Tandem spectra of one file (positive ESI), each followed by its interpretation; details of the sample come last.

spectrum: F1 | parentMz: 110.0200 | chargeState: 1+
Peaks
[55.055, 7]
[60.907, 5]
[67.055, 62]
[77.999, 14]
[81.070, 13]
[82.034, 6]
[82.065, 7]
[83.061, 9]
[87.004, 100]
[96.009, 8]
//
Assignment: Likely magnesium adduct ion: MgC2H4N3O+. This scan alone may not settle the call. Retention 206 s.

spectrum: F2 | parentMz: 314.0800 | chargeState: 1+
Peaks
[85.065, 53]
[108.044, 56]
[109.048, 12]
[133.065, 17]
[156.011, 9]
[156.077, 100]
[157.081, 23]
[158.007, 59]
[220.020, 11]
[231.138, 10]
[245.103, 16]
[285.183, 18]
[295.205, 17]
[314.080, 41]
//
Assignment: Fragments with one fitting formula: 156.077 C6H10N3O2+, 108.044 C6H6NO+, 85.065 C5H9O+. Retention 217 s.

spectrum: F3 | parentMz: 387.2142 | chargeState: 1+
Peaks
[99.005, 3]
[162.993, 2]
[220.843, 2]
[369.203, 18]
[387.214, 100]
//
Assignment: Ion formula probably C21H32NaO5+. Retention 209 s.
Peak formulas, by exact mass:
99.005 C2H4NaO3+
369.203 C21H30NaO4+ (H2O lost)
387.214 C21H32NaO5+ (precursor)

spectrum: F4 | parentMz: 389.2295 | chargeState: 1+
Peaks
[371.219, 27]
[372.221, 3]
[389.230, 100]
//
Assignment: [M+Na]+ of C21H34O5; best candidate, uncertain: Arbaprostil, CCCCCC(C)(O)C=CC1C(O)CC(=O)C1CC=CCCCC(=O)O. Class: Fatty Acyls. Retention 203 s.
Peak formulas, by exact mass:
371.219 C21H32NaO4+ (H2O lost)
389.230 C21H34NaO5+ (precursor)
Possible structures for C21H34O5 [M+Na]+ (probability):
65% Arbaprostil, CCCCCC(C)(O)C=CC1C(O)CC(=O)C1CC=CCCCC(=O)O
4% Prostaglandin E2 methyl ester, CCCCCC(O)C=CC1C(O)CC(=O)C1CC=CCCCC(=O)OC
3% CCCCCC(O)C=CC1C(CCCCCCC(=O)O)=C(C=O)CC1O
28% other

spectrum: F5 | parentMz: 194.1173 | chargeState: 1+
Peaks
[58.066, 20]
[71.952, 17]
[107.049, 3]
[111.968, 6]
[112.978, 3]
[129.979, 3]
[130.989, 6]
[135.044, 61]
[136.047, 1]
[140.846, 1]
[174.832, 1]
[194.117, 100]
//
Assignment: Ion C11H16NO2+, likely [M]+ of C11H16NO2; structure open. Retention 199 s.
Peak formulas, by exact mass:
58.066 C3H8N+ (C8H8O2 lost)
107.049 C7H7O+ (C4H9NO lost)
135.044 C8H7O2+ (C3H9N lost)
194.117 C11H16NO2+ (precursor)
Possible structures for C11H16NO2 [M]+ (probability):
48% (4-carboxyphenyl)methyl-trimethylazanium, C[N+](C)(C)Cc1ccc(C(=O)O)cc1
3% (3-carboxyphenyl)methyl-trimethylazanium, C[N+](C)(C)Cc1cccc(C(=O)O)c1
49% other

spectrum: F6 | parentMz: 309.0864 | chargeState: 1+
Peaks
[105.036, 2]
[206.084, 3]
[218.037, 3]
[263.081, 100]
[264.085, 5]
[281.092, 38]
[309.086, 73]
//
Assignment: [M+H]+ of C17H12N2O4, probably Flazin, O=C(O)c1cc2c([nH]c3ccccc32)c(-c2ccc(CO)o2)n1. Retention 228 s.
Peak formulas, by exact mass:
263.081 C16H11N2O2+ (CH2O2 lost)
281.092 C16H13N2O3+ (CO lost)
309.086 C17H13N2O4+ (precursor)
Possible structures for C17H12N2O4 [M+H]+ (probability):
75% Flazin, O=C(O)c1cc2c([nH]c3ccccc32)c(-c2ccc(CO)o2)n1
25% other

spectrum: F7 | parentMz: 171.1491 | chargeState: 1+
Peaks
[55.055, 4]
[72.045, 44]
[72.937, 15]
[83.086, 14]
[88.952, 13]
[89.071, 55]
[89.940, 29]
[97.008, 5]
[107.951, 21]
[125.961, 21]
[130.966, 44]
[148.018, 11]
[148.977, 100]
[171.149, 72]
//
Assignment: Ion formula probably C9H19N2O+. Much of the strong signal is not assigned to this ion. Retention 211 s.

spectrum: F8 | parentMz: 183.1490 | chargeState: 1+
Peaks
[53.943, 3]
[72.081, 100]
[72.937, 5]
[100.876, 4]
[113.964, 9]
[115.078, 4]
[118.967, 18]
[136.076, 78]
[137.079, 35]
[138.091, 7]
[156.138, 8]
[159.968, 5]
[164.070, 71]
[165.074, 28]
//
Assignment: Composition C10H19N2O+; not identified further. Much of the strong signal is not assigned to this ion. Retention 199 s.

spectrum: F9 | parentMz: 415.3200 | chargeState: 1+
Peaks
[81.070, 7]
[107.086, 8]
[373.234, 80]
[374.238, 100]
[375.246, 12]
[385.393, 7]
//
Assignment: Composition C27H43O3+; not identified further. This scan alone may not settle the call. Much of the strong signal is not assigned to this ion. Retention 242 s.

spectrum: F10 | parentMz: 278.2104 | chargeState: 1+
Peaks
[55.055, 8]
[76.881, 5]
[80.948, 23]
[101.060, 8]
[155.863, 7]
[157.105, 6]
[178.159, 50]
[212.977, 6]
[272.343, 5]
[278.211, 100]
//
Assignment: Ion formula probably C17H28NO2+. This scan alone may not settle the call. Retention 211 s.
Peak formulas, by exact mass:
55.055 C4H7+
101.060 C5H9O2+ (C12H19N lost)
178.159 C12H20N+ (C5H8O2 lost)
278.211 C17H28NO2+ (precursor)

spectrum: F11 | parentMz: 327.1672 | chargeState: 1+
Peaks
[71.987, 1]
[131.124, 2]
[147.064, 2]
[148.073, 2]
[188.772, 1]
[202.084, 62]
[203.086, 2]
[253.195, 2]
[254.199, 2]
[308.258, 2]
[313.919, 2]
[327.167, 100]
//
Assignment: Ion formula probably C17H24N2NaO3+. Retention 234 s.
Peak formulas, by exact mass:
202.084 C10H13NNaO2+ (C7H11NO lost)
327.167 C17H24N2NaO3+ (precursor)

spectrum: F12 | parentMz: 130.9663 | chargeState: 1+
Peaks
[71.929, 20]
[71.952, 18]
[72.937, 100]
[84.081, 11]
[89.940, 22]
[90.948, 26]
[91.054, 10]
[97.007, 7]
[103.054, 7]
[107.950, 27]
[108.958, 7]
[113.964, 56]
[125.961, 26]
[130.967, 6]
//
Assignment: Likely inorganic or metal-containing ion. Retention 196 s.

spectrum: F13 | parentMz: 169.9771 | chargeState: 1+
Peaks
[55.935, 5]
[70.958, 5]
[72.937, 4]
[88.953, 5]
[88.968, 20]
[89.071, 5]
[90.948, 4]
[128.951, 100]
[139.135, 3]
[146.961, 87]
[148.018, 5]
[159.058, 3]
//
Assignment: Likely inorganic or metal-containing ion. Retention 198 s.

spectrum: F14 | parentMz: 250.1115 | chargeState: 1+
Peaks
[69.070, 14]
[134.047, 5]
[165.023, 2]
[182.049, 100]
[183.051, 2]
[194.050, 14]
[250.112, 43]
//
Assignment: [M+H]+ of C11H15N5S; best candidate, uncertain: N-(3-methylbut-2-enyl)-2-methylsulfanyl-7H-purin-6-amine, CSc1nc(NCC=C(C)C)c2[nH]cnc2n1. Retention 251 s.
Peak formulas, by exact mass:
69.070 C5H9+ (C6H7N5S lost)
134.047 C5H4N5+ (C6H12S lost)
182.049 C6H8N5S+ (C5H8 lost)
194.050 C7H8N5S+ (C4H8 lost)
250.112 C11H16N5S+ (precursor)
Possible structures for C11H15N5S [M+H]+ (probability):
62% N-(3-methylbut-2-enyl)-2-methylsulfanyl-7H-purin-6-amine, CSc1nc(NCC=C(C)C)c2[nH]cnc2n1
38% other

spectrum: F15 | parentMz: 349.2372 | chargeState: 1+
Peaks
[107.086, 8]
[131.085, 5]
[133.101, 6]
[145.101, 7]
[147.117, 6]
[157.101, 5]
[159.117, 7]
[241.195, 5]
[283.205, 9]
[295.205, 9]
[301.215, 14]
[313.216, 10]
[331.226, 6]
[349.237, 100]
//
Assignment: [M+H]+ of C21H32O4; best candidate, uncertain: Alfadolone, CC12CC(=O)C3C(CCC4CC(O)CCC43C)C1CCC2C(=O)CO. Class: Steroids and steroid derivatives. Retention 204 s.
Peak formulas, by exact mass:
107.086 C8H11+
131.085 C10H11+
133.101 C10H13+
145.101 C11H13+
147.117 C11H15+
157.101 C12H13+ (C9H20O4 lost)
159.117 C12H15+ (C9H18O4 lost)
241.195 C18H25+ (C3H8O4 lost)
283.205 C20H27O+ (CH6O3 lost)
295.205 C21H27O+ (3 H2O lost)
301.215 C20H29O2+ (CH4O2 lost)
313.216 C21H29O2+ (2 H2O lost)
331.226 C21H31O3+ (H2O lost)
349.237 C21H33O4+ (precursor)
Possible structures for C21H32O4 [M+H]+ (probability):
61% Alfadolone, CC12CC(=O)C3C(CCC4CC(O)CCC43C)C1CCC2C(=O)CO
7% CC(=O)C1(O)CCC2C3CCC4CC(O)CCC4(C)C3C(=O)CC21C
5% CC12CCCCC1CCC1C2C2CC3(C(O)O2)C(C(=O)CO)CCC13
4% CC12CCC(O)CC1CCC1C2C(=O)CC2(C)C1CCC(=O)C2(C)O
23% other

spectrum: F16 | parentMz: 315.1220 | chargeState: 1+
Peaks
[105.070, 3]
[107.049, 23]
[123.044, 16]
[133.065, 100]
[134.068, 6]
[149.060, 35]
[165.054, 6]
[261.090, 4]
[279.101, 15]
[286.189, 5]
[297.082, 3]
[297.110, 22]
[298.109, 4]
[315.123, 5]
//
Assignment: [M+H]+ of C18H18O5; a weak lead is 6-Hydroxyenterolactone, O=C1OCC(Cc2cccc(O)c2)C1Cc1cc(O)ccc1O or something close to it. Class: Furanoid lignans. Retention 215 s.
Peak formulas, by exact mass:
107.049 C7H7O+
123.044 C7H7O2+ (C11H12O3 lost)
133.065 C9H9O+ (C9H10O4 lost)
149.060 C9H9O2+ (C9H10O3 lost)
165.054 C9H9O3+ (C9H10O2 lost)
261.090 C18H13O2+ (3 H2O lost)
279.101 C18H15O3+ (2 H2O lost)
315.123 C18H19O5+ (precursor)
Possible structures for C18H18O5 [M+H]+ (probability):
26% 5-Hydroxyenterolactone, O=C1OCC(Cc2cccc(O)c2)C1Cc1cc(O)cc(O)c1
10% 4'-Hydroxyenterolactone, O=C1OCC(Cc2ccc(O)c(O)c2)C1Cc1cccc(O)c1
8% 4-Hydroxyenterolactone, O=C1OCC(Cc2cccc(O)c2)C1Cc1ccc(O)c(O)c1
4% 6'-Hydroxyenterolactone, O=C1OCC(Cc2cc(O)ccc2O)C1Cc1cccc(O)c1
4% 6-Hydroxyenterolactone, O=C1OCC(Cc2cccc(O)c2)C1Cc1cc(O)ccc1O
48% other

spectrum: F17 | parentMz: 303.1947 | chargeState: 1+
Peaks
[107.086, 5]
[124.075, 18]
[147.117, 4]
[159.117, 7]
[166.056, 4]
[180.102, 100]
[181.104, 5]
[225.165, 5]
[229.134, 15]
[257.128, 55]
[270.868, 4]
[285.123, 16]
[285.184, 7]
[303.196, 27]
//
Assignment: Composition C19H27O3+; not identified further. This scan alone may not settle the call. Much of the strong signal is not assigned to this ion. Retention 214 s.

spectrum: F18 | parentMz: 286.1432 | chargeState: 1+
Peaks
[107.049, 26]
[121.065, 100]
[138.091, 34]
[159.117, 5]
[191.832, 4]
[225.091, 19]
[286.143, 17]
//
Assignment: [M+H]+ of C17H19NO3, probably 3-(4-hydroxyphenyl)-N-[2-(4-hydroxyphenyl)ethyl]propanamide, O=C(CCc1ccc(O)cc1)NCCc1ccc(O)cc1. Retention 198 s.
Peak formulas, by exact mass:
107.049 C7H7O+ hydroxybenzyl
121.065 C8H9O+ (C9H11NO2 lost)
138.091 C8H12NO+ (C9H8O2 lost)
159.117 C12H15+ (C5H5NO3 lost)
225.091 C15H13O2+ (C2H7NO lost)
286.143 C17H20NO3+ (precursor)
Possible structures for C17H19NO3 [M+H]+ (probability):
72% 3-(4-hydroxyphenyl)-N-[2-(4-hydroxyphenyl)ethyl]propanamide, O=C(CCc1ccc(O)cc1)NCCc1ccc(O)cc1
28% other

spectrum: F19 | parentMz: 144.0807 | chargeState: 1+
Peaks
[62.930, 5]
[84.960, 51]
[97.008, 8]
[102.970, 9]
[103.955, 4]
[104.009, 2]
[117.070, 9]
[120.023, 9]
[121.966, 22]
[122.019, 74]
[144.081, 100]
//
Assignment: Composition C10H10N+; not identified further. Possibly formed in the source. Much of the strong signal is not assigned to this ion. Retention 198 s.

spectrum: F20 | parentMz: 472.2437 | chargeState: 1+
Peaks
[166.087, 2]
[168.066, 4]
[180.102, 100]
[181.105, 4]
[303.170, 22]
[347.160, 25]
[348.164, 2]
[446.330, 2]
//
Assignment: Formula candidates: C25H34N3O6+ 0.41. Retention 225 s.

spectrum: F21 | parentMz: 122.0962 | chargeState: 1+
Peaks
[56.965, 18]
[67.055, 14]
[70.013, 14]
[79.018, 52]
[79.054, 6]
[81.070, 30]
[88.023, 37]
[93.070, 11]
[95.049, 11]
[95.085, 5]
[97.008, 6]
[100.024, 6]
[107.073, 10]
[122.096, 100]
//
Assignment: Composition C8H12N+; not identified further. Retention 246 s.

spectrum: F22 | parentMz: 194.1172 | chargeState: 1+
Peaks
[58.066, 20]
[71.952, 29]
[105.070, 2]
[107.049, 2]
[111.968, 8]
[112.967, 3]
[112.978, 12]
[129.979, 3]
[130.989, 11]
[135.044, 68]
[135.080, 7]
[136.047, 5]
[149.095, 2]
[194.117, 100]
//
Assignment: Ion C11H16NO2+, likely [M]+ of C11H16NO2; structure open. Retention 243 s.
Peak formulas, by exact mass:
58.066 C3H8N+ (C8H8O2 lost)
135.044 C8H7O2+ (C3H9N lost)
135.080 C9H11O+ (C2H5NO lost)
194.117 C11H16NO2+ (precursor)
Possible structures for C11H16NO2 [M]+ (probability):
48% (4-carboxyphenyl)methyl-trimethylazanium, C[N+](C)(C)Cc1ccc(C(=O)O)cc1
3% (3-carboxyphenyl)methyl-trimethylazanium, C[N+](C)(C)Cc1cccc(C(=O)O)c1
49% other

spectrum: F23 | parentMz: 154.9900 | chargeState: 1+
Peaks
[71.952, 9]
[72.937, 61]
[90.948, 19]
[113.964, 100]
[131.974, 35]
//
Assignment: Likely inorganic or metal-containing ion. Retention 222 s.

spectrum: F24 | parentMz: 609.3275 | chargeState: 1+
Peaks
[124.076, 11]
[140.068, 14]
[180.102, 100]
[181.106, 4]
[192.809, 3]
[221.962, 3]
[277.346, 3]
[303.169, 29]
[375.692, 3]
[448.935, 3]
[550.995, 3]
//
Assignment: Ion formula probably C33H45N4O7+. Retention 250 s.
Peak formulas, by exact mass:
124.076 C7H10NO+
140.068 C5H8N4O+•
180.102 C10H14NO2+
303.169 C17H23N2O3+

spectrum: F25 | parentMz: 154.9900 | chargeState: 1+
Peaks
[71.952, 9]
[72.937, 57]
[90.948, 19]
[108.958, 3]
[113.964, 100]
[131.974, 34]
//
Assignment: Likely inorganic or metal-containing ion. Retention 248 s.

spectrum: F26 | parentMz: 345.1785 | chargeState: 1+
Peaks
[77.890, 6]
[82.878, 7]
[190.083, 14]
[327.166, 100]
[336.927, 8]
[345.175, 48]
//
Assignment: Ion formula probably C17H26N2NaO4+. This scan alone may not settle the call. Retention 204 s.

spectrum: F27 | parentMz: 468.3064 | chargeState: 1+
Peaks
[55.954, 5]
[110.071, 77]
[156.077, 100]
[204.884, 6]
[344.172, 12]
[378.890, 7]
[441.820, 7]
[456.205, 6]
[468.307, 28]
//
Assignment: Ion formula probably C24H42N3O6+. Retention 215 s.
Peak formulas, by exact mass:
110.071 C5H8N3+
156.077 C6H10N3O2+
468.307 C24H42N3O6+ (precursor)

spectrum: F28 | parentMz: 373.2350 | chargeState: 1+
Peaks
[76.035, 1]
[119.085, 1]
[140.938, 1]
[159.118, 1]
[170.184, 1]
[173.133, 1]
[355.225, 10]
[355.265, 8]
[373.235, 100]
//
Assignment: Ion C21H34NaO4+, likely [M+Na]+ of C21H34O4; structure open. Retention 230 s.
Peak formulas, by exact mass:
119.085 C9H11+
173.133 C13H17+
355.225 C21H32NaO3+ (H2O lost)
373.235 C21H34NaO4+ (precursor)
Possible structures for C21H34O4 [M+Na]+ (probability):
14% Carboprostacyclin, CCCCCC(O)C=CC1C(O)CC2CC(=CCCCC(=O)O)CC21
5% 11-deoxy-11-methylene Prostaglandin D2, C=C1CC(O)C(CC=CCCCC(=O)O)C1C=CC(O)CCCCC
81% other

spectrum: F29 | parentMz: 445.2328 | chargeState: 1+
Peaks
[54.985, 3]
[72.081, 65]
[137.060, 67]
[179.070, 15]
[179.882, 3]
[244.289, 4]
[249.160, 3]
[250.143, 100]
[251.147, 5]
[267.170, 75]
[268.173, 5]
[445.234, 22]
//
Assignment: [M+H]+ of C24H32N2O6; best candidate, uncertain: JBIR-94, COc1cc(CCC(=O)NCCCCNC(=O)CCc2ccc(O)c(OC)c2)ccc1O. Class: Phenols. Retention 203 s.
Peak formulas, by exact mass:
72.081 C4H10N+
137.060 C8H9O2+
179.070 C10H11O3+
250.143 C14H20NO3+ (C10H13NO3 lost)
267.170 C14H23N2O3+ (C10H10O3 lost)
445.234 C24H33N2O6+ (precursor)
Possible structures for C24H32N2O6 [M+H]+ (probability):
70% JBIR-94, COc1cc(CCC(=O)NCCCCNC(=O)CCc2ccc(O)c(OC)c2)ccc1O
30% other

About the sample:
Species: Rattus norvegicus
MS platform: Q Exactive
Setting: site MI
Material: cecum
Method: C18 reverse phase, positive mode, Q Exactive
Extract: 50% MeOH
Dataset: CMI - SEED - Cecum Metabolomics
Repository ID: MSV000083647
